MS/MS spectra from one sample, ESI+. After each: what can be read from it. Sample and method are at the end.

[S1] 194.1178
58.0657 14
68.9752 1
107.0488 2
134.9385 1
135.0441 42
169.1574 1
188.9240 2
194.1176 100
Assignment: [M]+ of C11H16NO2; best candidate, uncertain: (4-carboxyphenyl)methyl-trimethylazanium, C[N+](C)(C)Cc1ccc(C(=O)O)cc1. Retention 0.0 min.
Ranked candidates for C11H16NO2 [M]+: 58% (4-carboxyphenyl)methyl-trimethylazanium, C[N+](C)(C)Cc1ccc(C(=O)O)cc1; 6% (3-carboxyphenyl)methyl-trimethylazanium, C[N+](C)(C)Cc1cccc(C(=O)O)c1; 36% something else

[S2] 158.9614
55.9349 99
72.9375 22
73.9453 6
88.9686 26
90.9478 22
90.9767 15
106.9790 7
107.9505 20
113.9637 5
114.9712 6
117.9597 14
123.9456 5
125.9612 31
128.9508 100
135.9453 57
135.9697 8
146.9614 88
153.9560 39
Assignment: Likely inorganic or metal-containing ion. Retention 0.0 min.

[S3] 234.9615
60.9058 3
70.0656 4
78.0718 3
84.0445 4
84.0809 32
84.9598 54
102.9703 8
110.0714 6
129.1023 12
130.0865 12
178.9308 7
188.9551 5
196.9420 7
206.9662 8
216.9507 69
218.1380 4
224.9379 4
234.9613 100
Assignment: Likely inorganic or metal-containing ion. This scan alone may not settle the call. Retention 0.2 min.

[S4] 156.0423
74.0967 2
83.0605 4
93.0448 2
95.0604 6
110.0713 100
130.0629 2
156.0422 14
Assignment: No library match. Formula: undetermined. Retention 0.2 min.

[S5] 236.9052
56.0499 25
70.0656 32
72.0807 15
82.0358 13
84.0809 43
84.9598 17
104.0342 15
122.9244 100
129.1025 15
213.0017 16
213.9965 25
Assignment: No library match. Formula: undetermined. Retention 0.2 min.

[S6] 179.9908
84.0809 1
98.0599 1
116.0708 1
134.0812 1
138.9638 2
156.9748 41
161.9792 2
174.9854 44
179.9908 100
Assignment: Likely inorganic or metal-containing ion. Retention 0.3 min.

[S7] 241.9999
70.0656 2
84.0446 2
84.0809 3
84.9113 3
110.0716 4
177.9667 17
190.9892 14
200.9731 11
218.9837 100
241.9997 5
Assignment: Likely inorganic or metal-containing ion. Retention 0.3 min.

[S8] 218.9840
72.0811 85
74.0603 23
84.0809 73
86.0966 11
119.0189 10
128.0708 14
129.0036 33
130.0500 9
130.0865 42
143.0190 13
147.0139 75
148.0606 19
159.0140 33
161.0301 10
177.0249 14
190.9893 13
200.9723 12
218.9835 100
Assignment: Tentative composition C7H4N2NaO3S+. The call may need more than this one scan. Some main peaks are unassigned, so the spectrum may be mixed. Retention 0.3 min.

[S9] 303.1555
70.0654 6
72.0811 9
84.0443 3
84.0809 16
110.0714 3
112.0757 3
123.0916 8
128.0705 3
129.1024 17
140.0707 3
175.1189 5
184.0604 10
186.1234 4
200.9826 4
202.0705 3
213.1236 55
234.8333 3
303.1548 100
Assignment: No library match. Ranked ion formulas (unconfirmed): C13H23N2O6+, score 0.10. Losses from the precursor: C6H12O6 to 123.0916. Small ions: 129.1024 C6H13N2O+, 128.0705 C6H10NO2+, 123.0916 C7H11N2+, 110.0714 C5H8N3+, 84.0809 C5H10N+, 84.0443 C4H6NO+, 72.0811 C4H10N+, 70.0654 C4H8N+. Retention 0.3 min.

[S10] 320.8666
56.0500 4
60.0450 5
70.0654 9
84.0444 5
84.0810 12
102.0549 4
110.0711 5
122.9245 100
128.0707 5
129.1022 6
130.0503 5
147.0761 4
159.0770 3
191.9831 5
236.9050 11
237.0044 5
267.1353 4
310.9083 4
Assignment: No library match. Formula: undetermined. Small ions: 110.0711 C5H8N3+, 84.0810 C5H10N+, 70.0654 C4H8N+. Retention 0.3 min.

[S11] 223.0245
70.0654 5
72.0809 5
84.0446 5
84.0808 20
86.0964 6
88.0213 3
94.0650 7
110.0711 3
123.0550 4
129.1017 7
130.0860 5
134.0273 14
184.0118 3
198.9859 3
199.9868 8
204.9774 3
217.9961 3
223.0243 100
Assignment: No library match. Formula: undetermined. Small ions: 123.0550 C6H7N2O+. Retention 0.3 min.

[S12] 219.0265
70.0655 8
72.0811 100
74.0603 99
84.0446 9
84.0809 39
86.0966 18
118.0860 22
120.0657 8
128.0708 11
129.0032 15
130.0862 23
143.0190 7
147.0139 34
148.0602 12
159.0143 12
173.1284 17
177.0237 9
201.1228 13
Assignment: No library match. Formula: undetermined. Small ions: 84.0446 C4H6NO+, 74.0603 C3H8NO+, 70.0655 C4H8N+. Retention 0.3 min.

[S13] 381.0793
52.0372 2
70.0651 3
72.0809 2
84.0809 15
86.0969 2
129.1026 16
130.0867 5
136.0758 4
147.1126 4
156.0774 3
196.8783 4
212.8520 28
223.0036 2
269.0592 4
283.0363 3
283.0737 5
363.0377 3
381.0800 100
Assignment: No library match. Formula: undetermined. Small ions: 147.1126 C6H15N2O2+, 136.0758 C8H10NO+, 130.0867 C6H12NO2+, 129.1026 C6H13N2O+, 86.0969 C5H12N+, 84.0809 C5H10N+, 72.0809 C4H10N+, 70.0651 C4H8N+. Retention 0.3 min.

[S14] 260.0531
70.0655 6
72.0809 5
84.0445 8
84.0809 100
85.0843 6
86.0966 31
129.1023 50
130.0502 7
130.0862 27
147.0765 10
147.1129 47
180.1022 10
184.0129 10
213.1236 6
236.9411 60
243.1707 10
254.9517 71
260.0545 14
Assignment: Tentative composition C6H15NO8P+. The call may need more than this one scan. Some main peaks are unassigned, so the spectrum may be mixed. Retention 0.3 min.

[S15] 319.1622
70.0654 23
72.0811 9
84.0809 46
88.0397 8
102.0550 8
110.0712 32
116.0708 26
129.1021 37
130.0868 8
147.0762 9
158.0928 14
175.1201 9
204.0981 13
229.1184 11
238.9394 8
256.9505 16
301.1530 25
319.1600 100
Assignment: Tentative composition C12H23N4O6+. This scan alone may not settle the call. Retention 0.3 min.

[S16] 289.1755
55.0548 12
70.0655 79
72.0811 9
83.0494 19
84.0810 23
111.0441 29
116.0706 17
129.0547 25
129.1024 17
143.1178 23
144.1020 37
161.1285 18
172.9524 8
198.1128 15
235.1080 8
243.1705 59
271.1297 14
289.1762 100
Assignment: Ion C13H25N2O5+, likely [M+H]+ of C13H24N2O5; structure open. Retention 0.4 min.

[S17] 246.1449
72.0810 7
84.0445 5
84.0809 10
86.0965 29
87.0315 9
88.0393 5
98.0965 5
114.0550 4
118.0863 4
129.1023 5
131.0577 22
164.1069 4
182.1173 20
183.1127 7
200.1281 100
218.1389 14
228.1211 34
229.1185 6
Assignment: Ion C10H20N3O4+, likely [M+H]+ of C10H19N3O4; structure open. Retention 0.4 min.

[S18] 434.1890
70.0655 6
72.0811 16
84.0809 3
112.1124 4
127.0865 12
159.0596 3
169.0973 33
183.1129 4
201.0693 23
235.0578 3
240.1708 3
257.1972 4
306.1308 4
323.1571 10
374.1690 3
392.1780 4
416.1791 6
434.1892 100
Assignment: Ion C17H32N5O4S2+, likely [M+H]+ of C17H31N5O4S2; structure open. Likely class: Carboxylic acids and derivatives. Retention 0.4 min.

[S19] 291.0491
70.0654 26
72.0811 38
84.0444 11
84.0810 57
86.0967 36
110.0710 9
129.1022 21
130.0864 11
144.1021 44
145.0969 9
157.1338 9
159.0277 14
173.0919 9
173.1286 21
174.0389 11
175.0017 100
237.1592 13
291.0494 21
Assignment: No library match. Formula: undetermined. Small ions: 130.0864 C6H12NO2+, 110.0710 C5H8N3+, 86.0967 C5H12N+, 84.0810 C5H10N+, 84.0444 C4H6NO+, 72.0811 C4H10N+, 70.0654 C4H8N+. Retention 0.4 min.

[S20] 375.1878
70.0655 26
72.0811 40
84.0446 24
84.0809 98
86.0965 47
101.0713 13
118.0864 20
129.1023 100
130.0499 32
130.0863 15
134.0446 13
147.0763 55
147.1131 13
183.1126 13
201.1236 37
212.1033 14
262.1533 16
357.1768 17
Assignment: [M+H]+ of C15H26N4O7; a weak lead is Asp-Leu-Gln, CC(C)CC(NC(=O)C(N)CC(=O)O)C(=O)NC(CCC(N)=O)C(=O)O or something close to it. Retention 0.4 min.

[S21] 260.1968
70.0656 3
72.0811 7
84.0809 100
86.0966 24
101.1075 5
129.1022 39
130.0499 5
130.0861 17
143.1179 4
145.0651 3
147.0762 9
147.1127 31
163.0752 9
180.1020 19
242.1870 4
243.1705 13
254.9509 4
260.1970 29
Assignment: [M+H]+ of C12H25N3O3; a weak lead is H-Lys-Leu-OH, CC(C)CC(NC(=O)C(N)CCCCN)C(=O)O or something close to it. Likely class: Carboxylic acids and derivatives. Retention 0.4 min.
Ranked candidates for C12H25N3O3 [M+H]+: 55% H-Lys-Leu-OH, CC(C)CC(NC(=O)C(N)CCCCN)C(=O)O; 4% Lysyl-Isoleucine, CCC(C)C(NC(=O)C(N)CCCCN)C(=O)O; 41% something else

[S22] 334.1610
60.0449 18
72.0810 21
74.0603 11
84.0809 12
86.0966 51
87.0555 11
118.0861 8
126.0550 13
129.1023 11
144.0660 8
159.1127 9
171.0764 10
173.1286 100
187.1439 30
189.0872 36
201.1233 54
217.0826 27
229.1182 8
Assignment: Ion C13H24N3O7+, likely [M+H]+ of C13H23N3O7; structure open. Likely class: Polypeptides. Retention 0.4 min.
Ranked candidates for C13H23N3O7 [M+H]+: 11% Ser-Leu-Asp, CC(C)CC(NC(=O)C(N)CO)C(=O)NC(CC(=O)O)C(=O)O; 3% Ser-Ile-Asp, CCC(C)C(NC(=O)C(N)CO)C(=O)NC(CC(=O)O)C(=O)O; 86% something else

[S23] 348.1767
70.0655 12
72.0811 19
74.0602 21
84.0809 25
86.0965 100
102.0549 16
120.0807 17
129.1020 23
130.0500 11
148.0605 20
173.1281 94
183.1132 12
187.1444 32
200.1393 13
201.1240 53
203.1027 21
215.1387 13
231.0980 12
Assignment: Ion C14H26N3O7+, likely [M+H]+ of C14H25N3O7; structure open. Likely class: Polypeptides. Retention 0.5 min.
Ranked candidates for C14H25N3O7 [M+H]+: 17% Leu-Ser-Glu, CC(C)CC(N)C(=O)NC(CO)C(=O)NC(CCC(=O)O)C(=O)O; 83% something else

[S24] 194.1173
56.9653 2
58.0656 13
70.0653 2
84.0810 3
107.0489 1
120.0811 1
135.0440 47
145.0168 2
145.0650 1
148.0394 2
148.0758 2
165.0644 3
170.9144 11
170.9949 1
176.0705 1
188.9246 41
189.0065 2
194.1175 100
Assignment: [M]+ of C11H16NO2; a weak lead is (4-carboxyphenyl)methyl-trimethylazanium, C[N+](C)(C)Cc1ccc(C(=O)O)cc1 or something close to it. Retention 0.5 min.
Ranked candidates for C11H16NO2 [M]+: 39% (4-carboxyphenyl)methyl-trimethylazanium, C[N+](C)(C)Cc1ccc(C(=O)O)cc1; 3% (3-carboxyphenyl)methyl-trimethylazanium, C[N+](C)(C)Cc1cccc(C(=O)O)c1; 58% something else

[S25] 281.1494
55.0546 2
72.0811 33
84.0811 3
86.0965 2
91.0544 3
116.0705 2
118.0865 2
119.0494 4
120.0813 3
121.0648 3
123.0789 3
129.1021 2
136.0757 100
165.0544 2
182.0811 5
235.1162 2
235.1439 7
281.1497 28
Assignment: [M+H]+ of C14H20N2O4; a weak lead is Val-Tyr, CC(C)C(N)C(=O)NC(Cc1ccc(O)cc1)C(=O)O or something close to it. Likely class: Carboxylic acids and derivatives. Retention 0.6 min.
Ranked candidates for C14H20N2O4 [M+H]+: 22% Val-Tyr, CC(C)C(N)C(=O)NC(Cc1ccc(O)cc1)C(=O)O; 5% Tyrosyl-Valine, CC(C)C(NC(=O)C(N)Cc1ccc(O)cc1)C(=O)O; 73% something else

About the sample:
Species: Homo sapiens
MS platform: Q Exactive
This injection: clinical group: rheumatoid arthritis; time: 14 days after diet start; material: feces; treatment: Rox diet
Project: Pilot Data - Human Rheumatoid arthritis
